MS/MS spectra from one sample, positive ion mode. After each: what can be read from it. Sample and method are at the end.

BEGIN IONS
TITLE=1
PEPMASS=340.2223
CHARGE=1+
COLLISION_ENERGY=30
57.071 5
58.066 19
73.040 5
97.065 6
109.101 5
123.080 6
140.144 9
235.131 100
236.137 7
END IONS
Small ions: 140.144 C9H18N+, 97.065 C6H9O+. Retention 12.0 min.

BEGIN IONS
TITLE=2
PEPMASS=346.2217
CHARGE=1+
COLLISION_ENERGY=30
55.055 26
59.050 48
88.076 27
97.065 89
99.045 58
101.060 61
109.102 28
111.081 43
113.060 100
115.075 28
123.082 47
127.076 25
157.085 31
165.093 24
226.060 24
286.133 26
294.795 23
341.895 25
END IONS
Ion formula probably C17H32NO6+. Retention 12.0 min.
Peak assignments: 59.050 C3H7O+ | 97.065 C6H9O+ | 99.045 C5H7O2+ | 101.060 C5H9O2+ | 109.102 C8H13+ | 111.081 C7H11O+ | 113.060 C6H9O2+ | 115.075 C6H11O2+ | 123.082 C8H11O+ | 127.076 C7H11O2+

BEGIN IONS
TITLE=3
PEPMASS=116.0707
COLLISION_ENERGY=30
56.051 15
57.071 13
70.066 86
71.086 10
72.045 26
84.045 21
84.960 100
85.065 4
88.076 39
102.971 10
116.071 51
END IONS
C5H10NO2+; most likely C5H9NO2 as [M+H]+. No structure assigned. This scan alone may not settle the call. Retention 12.0 min.
Peak assignments: 57.071 C4H9+ loss of CHNO2 | 70.066 C4H8N+ loss of CH2O2 | 72.045 C3H6NO+ loss of C2H4O | 84.045 C4H6NO+ loss of CH4O | 88.076 C4H10NO+ loss of CO | 116.071 C5H10NO2+ precursor

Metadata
Organism or sample type: Homo sapiens
MS platform: Agilent 6545 QTOF
Material: breast cancer cells
Strain: MDA-MB-231
Genotype: control (empty vector)
Extract: 80% methanol
Run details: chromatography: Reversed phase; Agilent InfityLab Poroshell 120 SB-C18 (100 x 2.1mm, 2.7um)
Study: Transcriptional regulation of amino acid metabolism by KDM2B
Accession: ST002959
